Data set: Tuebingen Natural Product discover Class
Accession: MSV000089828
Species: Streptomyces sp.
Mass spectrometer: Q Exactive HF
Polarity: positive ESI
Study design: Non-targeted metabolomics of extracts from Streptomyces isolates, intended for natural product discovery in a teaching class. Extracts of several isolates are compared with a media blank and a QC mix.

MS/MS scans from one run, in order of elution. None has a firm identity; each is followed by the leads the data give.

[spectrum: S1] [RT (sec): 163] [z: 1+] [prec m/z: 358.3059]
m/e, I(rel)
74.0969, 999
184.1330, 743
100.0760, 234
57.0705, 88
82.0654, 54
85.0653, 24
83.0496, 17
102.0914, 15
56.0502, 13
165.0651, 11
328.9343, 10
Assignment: Candidate ion formulas, none certain: C19H40N3O3+, score 0.85. Top candidate: [M+H]+ of C19H39N3O3. Assuming C19H40N3O3+: main product ions: 184.1330 C10H18NO2+, 100.0760 C5H10NO+, 82.0654 C5H8N+, 74.0969 C4H12N+, 57.0705 C4H9+.

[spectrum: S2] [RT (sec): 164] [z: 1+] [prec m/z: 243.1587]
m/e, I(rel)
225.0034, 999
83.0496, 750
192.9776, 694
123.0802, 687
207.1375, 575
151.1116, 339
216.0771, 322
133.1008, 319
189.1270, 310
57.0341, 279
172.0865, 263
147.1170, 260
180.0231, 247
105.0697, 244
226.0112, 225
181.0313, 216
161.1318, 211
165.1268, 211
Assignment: Ion C13H23O4+, likely [M+H]+ of C13H22O4; structure open.
Fragment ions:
  207.1375 C13H19O2+
  189.1270 C13H17O+
  165.1268 C11H17O+
  161.1318 C12H17+
  151.1116 C10H15O+
  147.1170 C11H15+
  133.1008 C10H13+
  123.0802 C8H11O+
  105.0697 C8H9+
  83.0496 C5H7O+
  57.0341 C3H5O+

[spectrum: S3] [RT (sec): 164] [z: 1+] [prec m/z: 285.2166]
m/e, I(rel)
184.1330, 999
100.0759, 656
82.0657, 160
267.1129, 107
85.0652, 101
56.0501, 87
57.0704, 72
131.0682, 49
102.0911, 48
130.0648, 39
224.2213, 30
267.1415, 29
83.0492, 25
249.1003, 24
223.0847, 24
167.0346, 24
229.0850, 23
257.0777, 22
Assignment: Low-mass fragments fit 100.0759 C5H10NO+, 85.0652 C5H9O+. Candidate ion formulas, none certain: C15H29N2O3+, score 0.41.

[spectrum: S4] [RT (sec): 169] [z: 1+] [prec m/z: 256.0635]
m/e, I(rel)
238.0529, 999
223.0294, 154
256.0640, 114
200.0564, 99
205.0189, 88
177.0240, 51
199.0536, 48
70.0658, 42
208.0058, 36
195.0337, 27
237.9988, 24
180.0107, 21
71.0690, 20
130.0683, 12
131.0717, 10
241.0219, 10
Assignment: Ion formula probably C11H14NO4S+.
Fragment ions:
  256.0640 precursor
  238.0529 C11H12NO3S+
  223.0294 C10H9NO3S+•
  70.0658 C4H8N+

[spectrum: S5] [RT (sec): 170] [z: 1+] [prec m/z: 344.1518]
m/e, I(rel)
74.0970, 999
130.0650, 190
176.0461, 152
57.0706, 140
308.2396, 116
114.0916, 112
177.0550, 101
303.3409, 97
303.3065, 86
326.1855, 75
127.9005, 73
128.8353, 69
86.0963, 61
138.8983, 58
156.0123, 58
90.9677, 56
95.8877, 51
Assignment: Low-mass fragments fit 130.0650 C9H8N+, 114.0916 C6H12NO+, 86.0963 C5H12N+. Possible markers: 130.0650 (indole methylene).

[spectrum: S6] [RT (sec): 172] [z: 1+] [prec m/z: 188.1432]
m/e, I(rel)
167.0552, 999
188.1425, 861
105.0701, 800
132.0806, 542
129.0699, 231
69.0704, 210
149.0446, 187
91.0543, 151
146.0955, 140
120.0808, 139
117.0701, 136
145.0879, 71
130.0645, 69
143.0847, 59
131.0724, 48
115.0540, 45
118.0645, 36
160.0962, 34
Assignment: The ion is C13H18N+.
Fragment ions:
  188.1425 precursor
  143.0847 C11H11+
  132.0806 C9H10N+
  130.0645 C9H8N+
  129.0699 C10H9+
  120.0808 C8H10N+
  117.0701 C9H9+
  115.0540 C9H7+
  105.0701 C8H9+
  91.0543 C7H7+
  69.0704 C5H9+

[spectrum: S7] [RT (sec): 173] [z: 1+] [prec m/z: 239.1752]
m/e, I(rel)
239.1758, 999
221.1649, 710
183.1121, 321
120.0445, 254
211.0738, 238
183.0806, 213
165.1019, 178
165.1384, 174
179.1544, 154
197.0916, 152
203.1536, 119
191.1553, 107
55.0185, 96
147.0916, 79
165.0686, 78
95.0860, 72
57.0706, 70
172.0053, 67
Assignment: Precursor loses H2O to 221.1649, 2 H2O to 203.1536, C4H8 to 183.1121, C2H4O2 to 179.1544. Low-mass fragments fit 165.1384 C10H17N2+, 165.1019 C9H13N2O+, 95.0860 C7H11+.

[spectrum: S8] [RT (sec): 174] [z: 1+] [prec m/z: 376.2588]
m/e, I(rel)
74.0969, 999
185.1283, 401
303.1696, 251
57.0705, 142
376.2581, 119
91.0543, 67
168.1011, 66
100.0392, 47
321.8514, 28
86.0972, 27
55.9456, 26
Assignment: Ion C21H34N3O3+, likely [M+H]+ of C21H33N3O3; structure open.
Fragment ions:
  376.2581 precursor
  303.1696 C17H23N2O3+
  185.1283 C9H17N2O2+
  168.1011 C9H14NO2+
  100.0392 C4H6NO2+
  91.0543 C7H7+
  74.0969 C4H12N+
  57.0705 C4H9+

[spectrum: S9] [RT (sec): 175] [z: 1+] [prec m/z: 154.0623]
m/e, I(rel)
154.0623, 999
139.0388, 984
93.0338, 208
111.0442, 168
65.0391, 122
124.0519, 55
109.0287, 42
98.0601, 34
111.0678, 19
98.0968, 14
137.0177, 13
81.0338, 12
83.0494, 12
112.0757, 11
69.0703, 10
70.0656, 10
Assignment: Low-mass fragments fit 139.0388 C7H7O3+, 111.0442 C6H7O2+, 93.0338 C6H5O+.

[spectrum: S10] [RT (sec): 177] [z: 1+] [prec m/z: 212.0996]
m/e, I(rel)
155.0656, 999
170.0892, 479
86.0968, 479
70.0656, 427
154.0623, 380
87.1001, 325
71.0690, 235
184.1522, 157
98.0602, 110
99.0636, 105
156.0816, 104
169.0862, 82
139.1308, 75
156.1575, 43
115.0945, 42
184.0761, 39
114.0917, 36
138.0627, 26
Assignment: Precursor loses C2H2O to 170.0892. Low-mass fragments fit 98.0602 C5H8NO+, 86.0968 C5H12N+, 70.0656 C4H8N+. Possible markers: 70.0656 (proline immonium).

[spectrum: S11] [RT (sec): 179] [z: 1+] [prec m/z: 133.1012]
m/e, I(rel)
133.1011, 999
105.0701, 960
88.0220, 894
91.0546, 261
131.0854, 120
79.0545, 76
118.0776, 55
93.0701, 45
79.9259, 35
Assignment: Ion C10H13+, likely [M+H-H2O]+ of C10H14O; structure open. This scan alone may not settle the call.
Fragment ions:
  133.1011 precursor
  105.0701 C8H9+
  93.0701 C7H9+
  91.0546 C7H7+
  79.0545 C6H7+

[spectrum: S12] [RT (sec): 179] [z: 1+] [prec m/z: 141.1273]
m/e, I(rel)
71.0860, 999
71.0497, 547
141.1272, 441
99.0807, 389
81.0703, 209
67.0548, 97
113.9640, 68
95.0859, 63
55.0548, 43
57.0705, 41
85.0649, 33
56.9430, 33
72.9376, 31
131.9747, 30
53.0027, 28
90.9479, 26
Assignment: Ion C9H17O+, likely [M+H]+ of C9H16O; structure open.
Fragment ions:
  141.1272 precursor
  99.0807 C6H11O+
  95.0859 C7H11+
  81.0703 C6H9+
  71.0860 C5H11+
  71.0497 C4H7O+
  67.0548 C5H7+
  57.0705 C4H9+
  55.0548 C4H7+
Chance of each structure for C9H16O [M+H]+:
  12% 1-Nonen-4-one, C=CCC(=O)CCCCC
  88% other

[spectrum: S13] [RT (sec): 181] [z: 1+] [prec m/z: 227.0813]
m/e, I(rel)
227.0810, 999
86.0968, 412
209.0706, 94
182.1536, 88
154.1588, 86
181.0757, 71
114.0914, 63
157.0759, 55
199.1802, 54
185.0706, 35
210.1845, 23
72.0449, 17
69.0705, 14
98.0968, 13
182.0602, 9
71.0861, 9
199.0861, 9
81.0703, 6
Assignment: Ion formula probably C13H11N2O2+.

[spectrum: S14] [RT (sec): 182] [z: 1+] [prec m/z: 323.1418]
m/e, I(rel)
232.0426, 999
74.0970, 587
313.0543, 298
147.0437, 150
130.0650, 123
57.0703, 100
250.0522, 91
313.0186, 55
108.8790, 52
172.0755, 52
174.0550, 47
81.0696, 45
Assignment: Low-mass fragments fit 172.0755 C11H10NO+, 130.0650 C9H8N+, 57.0703 C4H9+.

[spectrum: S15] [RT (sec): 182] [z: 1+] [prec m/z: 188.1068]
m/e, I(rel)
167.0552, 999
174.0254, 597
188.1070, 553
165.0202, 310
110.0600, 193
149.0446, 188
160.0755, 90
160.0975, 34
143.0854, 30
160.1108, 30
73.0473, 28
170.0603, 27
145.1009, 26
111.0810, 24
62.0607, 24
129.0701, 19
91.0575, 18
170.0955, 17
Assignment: Ion formula probably C12H14NO+. The call may need more than this one scan. Much of the strong signal is not assigned to this ion.
